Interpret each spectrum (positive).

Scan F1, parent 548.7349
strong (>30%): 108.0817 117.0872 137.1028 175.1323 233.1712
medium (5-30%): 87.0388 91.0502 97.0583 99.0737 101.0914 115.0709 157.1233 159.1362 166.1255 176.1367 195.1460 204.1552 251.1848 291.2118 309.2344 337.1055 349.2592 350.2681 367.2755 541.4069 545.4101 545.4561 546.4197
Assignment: By mass alone: 157.1233 C9H17O2+, 108.0817 C7H10N+. Formula: undetermined. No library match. Eluted at 6.5 min.

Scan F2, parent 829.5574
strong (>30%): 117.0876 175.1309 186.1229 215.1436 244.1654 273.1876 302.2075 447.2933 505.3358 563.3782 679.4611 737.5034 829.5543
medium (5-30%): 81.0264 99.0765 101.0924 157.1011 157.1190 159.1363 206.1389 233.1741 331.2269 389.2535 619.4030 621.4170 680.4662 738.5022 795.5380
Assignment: By mass alone: 157.1011 C12H13+. Formula: undetermined. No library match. Eluted at 6.6 min.

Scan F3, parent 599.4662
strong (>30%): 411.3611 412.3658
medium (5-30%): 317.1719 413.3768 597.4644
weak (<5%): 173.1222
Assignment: C38H63O5+; most likely C38H62O5 as [M+H]+. No structure assigned. (p = 0.71). Eluted at 6.6 min.
Possible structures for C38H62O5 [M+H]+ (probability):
CCC(CCC(C)C1CCC2C3C(=O)C=C4CC(OC(=O)CCCCCCCC(=O)O)CCC4(C)C3CCC12C)C(C)C (in silico): 0.15
other: 0.85

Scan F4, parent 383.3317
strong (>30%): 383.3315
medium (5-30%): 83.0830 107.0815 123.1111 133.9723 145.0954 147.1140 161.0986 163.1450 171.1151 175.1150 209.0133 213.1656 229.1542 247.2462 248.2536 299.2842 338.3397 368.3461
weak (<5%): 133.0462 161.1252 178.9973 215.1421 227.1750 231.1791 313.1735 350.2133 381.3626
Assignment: Best ion formula, uncertain: C27H43O+. A better scan would help confirm this. Eluted at 6.6 min.

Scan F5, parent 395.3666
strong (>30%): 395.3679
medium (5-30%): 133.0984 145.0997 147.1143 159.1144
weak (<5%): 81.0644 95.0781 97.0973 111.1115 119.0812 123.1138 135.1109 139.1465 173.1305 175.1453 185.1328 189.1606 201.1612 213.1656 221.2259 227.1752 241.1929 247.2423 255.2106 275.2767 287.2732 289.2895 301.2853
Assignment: Fragments: 241.1929 C18H25+, 185.1328 C14H17+, 159.1144 C12H15+, 145.0997 C11H13+. Best ion formula, uncertain: C29H47+. (p = 0.84). Eluted at 6.7 min.
Possible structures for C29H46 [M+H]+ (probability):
C=C1CCC(C)CC1=CC=C1CCCC2(C)C1CCC2C(C)C=CC(C)C(C)C: 0.14
C=C1CCC2CC12C(C)C=C1CCCC2(C)C1CCC2C(C)C=CC(C)C(C)C: 0.12
C=C1C(C)CC2CC12CC=C1CCCC2(C)C1CCC2C(C)C=CC(C)C(C)C: 0.04
CC1CCC2(C)C(=CC=C3C2CCC2(C)C3CCC2C(C)C=CC(C)C(C)C)C1: 0.04
other: 0.66

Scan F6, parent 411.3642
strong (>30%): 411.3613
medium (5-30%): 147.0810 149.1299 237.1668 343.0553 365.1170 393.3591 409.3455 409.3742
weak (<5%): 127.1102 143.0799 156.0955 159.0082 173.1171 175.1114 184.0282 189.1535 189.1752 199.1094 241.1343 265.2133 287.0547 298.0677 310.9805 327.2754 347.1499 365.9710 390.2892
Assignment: Best ion formula, uncertain: C29H47O+. A better scan would help confirm this. Eluted at 6.8 min.

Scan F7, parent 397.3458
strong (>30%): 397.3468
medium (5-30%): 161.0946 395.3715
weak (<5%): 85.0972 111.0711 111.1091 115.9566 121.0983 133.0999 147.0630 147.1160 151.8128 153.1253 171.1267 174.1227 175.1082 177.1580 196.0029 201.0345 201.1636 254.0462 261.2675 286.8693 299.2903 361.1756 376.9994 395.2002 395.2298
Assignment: Best ion formula, uncertain: C28H45O+. A better scan would help confirm this. Eluted at 6.8 min.

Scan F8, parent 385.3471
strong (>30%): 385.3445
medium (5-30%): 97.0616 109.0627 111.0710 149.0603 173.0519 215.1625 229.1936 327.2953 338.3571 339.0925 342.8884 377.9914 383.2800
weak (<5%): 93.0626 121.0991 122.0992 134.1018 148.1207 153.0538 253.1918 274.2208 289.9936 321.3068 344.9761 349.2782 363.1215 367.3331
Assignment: Precursor loses H2O to 367.3331. Fragment formulas: 367.3331 C27H43+, 229.1936 C17H25+, 109.0627 C7H9O+. Best ion formula, uncertain: C27H45O+. Eluted at 6.8 min.

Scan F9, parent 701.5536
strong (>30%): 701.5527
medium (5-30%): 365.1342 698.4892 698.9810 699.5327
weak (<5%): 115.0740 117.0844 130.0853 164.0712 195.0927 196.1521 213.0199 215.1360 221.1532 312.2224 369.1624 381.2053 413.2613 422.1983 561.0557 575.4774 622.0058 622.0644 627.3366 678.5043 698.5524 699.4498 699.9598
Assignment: Best ion formula, uncertain: C38H78NaO9+. Another ion of the same compound would help confirm this. Eluted at 6.8 min.

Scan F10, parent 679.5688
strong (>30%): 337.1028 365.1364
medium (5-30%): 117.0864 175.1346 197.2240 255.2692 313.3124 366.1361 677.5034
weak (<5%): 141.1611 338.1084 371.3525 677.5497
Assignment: Best ion formula, uncertain: C38H79O9+. Eluted at 6.8 min.

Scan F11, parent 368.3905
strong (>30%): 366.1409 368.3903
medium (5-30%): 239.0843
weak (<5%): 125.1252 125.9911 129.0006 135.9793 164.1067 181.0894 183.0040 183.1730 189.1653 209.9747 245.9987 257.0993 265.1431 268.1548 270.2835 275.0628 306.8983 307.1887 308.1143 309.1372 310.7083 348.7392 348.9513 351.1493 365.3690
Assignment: Best ion formula, uncertain: C24H50NO+. A better scan would help confirm this. Eluted at 6.9 min.

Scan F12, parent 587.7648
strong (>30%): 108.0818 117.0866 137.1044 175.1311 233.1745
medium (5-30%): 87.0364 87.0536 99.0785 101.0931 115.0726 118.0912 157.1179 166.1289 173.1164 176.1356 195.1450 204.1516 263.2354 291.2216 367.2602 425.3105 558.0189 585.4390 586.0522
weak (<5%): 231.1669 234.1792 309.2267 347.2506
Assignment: By mass alone: 108.0818 C7H10N+, 87.0536 C3H7N2O+. Formula: undetermined. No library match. Eluted at 6.9 min.

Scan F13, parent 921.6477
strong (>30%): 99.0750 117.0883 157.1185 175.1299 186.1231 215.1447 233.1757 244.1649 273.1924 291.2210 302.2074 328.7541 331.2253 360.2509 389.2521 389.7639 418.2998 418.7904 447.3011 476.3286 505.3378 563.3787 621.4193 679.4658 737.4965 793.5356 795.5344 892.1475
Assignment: Formula: undetermined. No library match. Eluted at 6.9 min.

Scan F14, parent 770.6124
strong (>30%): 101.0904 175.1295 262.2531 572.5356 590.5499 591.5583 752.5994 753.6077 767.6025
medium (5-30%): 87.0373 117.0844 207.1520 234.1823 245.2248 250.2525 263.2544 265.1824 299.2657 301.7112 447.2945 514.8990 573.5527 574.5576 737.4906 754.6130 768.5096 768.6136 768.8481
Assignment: Precursor loses H2O to 752.5994, C6H12O6 to 590.5499. C44H84NO9+; most likely C44H83NO9 as [M+H]+. No structure assigned. (p = 0.81). Eluted at 7.0 min.

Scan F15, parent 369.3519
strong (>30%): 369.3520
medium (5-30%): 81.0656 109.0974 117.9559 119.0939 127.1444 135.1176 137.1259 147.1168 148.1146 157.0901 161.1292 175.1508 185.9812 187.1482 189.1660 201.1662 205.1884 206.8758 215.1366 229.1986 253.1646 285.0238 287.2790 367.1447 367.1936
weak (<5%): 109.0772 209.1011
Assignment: Best ion formula, uncertain: C27H45+. Eluted at 7.0 min.

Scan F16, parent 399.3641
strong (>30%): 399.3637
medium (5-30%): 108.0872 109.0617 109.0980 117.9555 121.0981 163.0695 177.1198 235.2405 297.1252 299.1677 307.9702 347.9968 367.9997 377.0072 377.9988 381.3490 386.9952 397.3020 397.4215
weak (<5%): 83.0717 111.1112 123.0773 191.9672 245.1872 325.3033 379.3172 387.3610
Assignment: Best ion formula, uncertain: C28H47O+. A better scan would help confirm this. Eluted at 7.0 min.

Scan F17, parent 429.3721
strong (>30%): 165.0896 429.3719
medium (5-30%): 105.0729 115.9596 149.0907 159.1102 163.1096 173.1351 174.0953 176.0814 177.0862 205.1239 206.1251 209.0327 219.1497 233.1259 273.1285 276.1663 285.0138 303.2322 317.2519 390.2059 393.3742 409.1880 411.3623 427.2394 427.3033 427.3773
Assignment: Precursor loses H2O to 411.3623. Best ion formula, uncertain: C29H49O2+. Eluted at 7.0 min.

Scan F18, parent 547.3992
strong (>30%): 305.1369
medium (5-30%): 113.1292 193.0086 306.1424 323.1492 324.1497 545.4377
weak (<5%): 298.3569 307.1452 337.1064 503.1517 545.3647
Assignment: C33H55O6+; most likely C33H54O6 as [M+H]+. No structure assigned. A better scan would help confirm this. (p = 0.89). Eluted at 7.2 min.
Possible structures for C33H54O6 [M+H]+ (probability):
Tris(2-ethylhexyl)trimellitate, CCCCC(CC)COC(=O)c1ccc(C(=O)OCC(CC)CCCC)c(C(=O)OCC(CC)CCCC)c1: 0.28
trioctyl benzene-1,2,4-tricarboxylate, CCCCCCCCOC(=O)c1ccc(C(=O)OCCCCCCCC)c(C(=O)OCCCCCCCC)c1: 0.16
trioctan-2-yl benzene-1,2,4-tricarboxylate, CCCCCCC(C)OC(=O)c1ccc(C(=O)OC(C)CCCCCC)c(C(=O)OC(C)CCCCCC)c1: 0.03
other: 0.53

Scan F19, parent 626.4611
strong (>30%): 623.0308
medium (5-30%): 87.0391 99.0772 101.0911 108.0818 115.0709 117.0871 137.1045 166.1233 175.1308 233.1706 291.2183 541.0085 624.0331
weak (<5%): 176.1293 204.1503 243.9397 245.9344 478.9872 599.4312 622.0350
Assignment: By mass alone: 166.1233 C10H16NO+, 108.0818 C7H10N+. Formula: undetermined. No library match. Eluted at 7.4 min.

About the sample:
Source: Homo sapiens
Mass spectrometer: maXis
Run details: clinical group: healthy; material: skin
Dataset: DrugMetabolism
